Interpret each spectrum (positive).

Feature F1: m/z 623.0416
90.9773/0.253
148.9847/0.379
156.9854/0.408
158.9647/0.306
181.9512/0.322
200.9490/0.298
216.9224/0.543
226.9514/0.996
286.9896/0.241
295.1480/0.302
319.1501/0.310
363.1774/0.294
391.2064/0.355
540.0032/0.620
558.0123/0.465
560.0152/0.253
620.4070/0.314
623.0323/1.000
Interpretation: Reads as inorganic or metal-containing ion. This scan alone may not settle the call. Confidence 0.61. RT = 11.8 min

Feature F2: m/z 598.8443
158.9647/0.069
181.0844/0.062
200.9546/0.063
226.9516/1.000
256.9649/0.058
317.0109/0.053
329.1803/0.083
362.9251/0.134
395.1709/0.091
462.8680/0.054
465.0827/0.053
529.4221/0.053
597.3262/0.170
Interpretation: Reads as inorganic or metal-containing ion. This scan alone may not settle the call. Confidence 0.59. RT = 11.9 min

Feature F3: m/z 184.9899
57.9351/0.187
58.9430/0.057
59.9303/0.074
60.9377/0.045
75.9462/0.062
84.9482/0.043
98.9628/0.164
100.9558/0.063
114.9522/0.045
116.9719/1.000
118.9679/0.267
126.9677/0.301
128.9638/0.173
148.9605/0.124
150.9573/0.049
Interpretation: Reads as inorganic or metal-containing ion. Confidence 0.80. RT = 12.2 min

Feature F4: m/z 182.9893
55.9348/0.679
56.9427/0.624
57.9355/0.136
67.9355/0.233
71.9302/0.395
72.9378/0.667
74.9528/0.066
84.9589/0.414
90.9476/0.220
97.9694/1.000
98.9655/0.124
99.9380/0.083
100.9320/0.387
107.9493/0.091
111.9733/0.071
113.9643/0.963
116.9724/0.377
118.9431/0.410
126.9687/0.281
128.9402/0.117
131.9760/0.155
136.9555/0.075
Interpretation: Reads as inorganic or metal-containing ion. Confidence 0.80. RT = 12.3 min

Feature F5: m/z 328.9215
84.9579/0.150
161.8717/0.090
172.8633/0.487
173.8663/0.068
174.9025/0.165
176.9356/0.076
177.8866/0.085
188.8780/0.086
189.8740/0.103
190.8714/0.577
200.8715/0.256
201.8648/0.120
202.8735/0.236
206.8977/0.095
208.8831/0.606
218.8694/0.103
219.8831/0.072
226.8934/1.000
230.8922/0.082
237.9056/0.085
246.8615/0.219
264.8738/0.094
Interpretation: Reads as inorganic or metal-containing ion. Confidence 0.80. RT = 12.3 min

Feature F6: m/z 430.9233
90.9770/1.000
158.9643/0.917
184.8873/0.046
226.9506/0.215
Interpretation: Reads as inorganic or metal-containing ion. Confidence 0.80. RT = 12.1 min

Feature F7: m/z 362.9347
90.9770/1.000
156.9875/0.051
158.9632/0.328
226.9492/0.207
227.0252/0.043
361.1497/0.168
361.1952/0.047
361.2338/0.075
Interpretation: Reads as inorganic or metal-containing ion. Confidence 0.80. RT = 12.0 min

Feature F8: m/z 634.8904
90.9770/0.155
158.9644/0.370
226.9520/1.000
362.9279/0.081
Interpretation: Reads as inorganic or metal-containing ion. Confidence 0.80. RT = 12.1 min

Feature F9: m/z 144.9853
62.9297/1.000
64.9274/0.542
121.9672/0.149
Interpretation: Reads as inorganic or metal-containing ion. Confidence 0.80. RT = 12.1 min

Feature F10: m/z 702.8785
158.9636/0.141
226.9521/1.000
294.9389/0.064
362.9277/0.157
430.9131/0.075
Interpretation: Probably not a sample metabolite as such: salt cluster ion, C10O10F15Na6+. Confidence 0.64. RT = 12.1 min

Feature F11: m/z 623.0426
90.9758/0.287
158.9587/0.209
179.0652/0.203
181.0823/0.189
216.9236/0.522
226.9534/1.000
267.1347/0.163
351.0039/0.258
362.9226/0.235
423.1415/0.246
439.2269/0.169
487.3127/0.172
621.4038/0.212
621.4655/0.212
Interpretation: Reads as inorganic or metal-containing ion. This scan alone may not settle the call. Confidence 0.78. RT = 11.7 min

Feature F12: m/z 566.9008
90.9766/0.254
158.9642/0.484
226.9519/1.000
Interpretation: Reads as inorganic or metal-containing ion. Confidence 0.80. RT = 12.2 min

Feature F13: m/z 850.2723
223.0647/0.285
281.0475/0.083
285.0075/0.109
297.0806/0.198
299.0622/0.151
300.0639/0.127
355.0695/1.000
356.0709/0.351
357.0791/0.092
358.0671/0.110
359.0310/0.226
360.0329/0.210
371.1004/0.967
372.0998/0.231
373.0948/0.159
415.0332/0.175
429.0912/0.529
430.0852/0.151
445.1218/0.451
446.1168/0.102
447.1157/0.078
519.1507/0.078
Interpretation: Reads as siloxane background ion. Confidence 0.95. RT = 10.4 min

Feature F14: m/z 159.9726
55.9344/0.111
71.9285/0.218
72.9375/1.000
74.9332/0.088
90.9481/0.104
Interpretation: Reads as inorganic or metal-containing ion. Confidence 0.80. RT = 12.4 min

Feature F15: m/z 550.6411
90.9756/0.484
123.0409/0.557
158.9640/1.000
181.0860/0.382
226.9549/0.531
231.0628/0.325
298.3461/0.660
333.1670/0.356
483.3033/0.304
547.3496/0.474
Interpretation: Reads as inorganic or metal-containing ion. This scan alone may not settle the call. Confidence 0.71. RT = 12.0 min

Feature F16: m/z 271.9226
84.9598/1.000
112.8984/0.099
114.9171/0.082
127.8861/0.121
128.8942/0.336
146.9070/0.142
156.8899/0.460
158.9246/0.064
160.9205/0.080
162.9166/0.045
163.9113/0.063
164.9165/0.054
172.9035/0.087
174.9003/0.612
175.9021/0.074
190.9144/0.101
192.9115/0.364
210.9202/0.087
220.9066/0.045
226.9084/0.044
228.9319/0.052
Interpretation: Reads as inorganic or metal-containing ion. Confidence 0.80. RT = 12.3 min

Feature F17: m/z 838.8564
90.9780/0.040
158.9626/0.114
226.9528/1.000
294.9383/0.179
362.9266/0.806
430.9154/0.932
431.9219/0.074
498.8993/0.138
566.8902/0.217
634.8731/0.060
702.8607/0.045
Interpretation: Probably not a sample metabolite as such: salt cluster ion, C12H8O20F6Na11+. Confidence 0.89. RT = 12.1 min

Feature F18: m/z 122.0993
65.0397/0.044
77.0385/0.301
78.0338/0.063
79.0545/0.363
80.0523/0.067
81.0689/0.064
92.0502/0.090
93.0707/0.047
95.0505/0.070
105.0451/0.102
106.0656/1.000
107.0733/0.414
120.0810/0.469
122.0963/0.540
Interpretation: C8H12N+; most likely C8H11N as [M+H]+. No structure assigned. Confidence 0.88. RT = 12.1 min.
Candidates for C8H11N [M+H]+, with the chance of each: 2,4,6-Trimethylpyridine, Cc1cc(C)nc(C)c1, p=0.25; 2,4-Dimethylaniline, Cc1ccc(N)c(C)c1, p=0.07; N,N-Dimethylaniline, CN(C)c1ccccc1, p=0.04; other, p=0.64
Peak assignments: m/z 65.0397 C5H5+ (loss of C3H7N); m/z 77.0385 C6H5+ (loss of C2H7N); m/z 78.0338 C5H4N+ (loss of C3H8); m/z 79.0545 C6H7+ (loss of C2H5N); m/z 81.0689 C6H9+ (loss of C2H3N); m/z 92.0502 C6H6N+ (loss of C2H6); m/z 93.0707 C7H9+ (loss of CH3N); m/z 106.0656 C7H8N+ (loss of CH4); m/z 122.0963 precursor

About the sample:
Organism or sample type: Homo sapiens
Instrument: maXis
Preparation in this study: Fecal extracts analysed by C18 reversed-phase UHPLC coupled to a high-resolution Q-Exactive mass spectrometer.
This injection: clinical group: Crohn's disease; material: feces
Project: IBD Severity Part 2 Human Samples
Tags: Human, IBD, Fecal, Serum
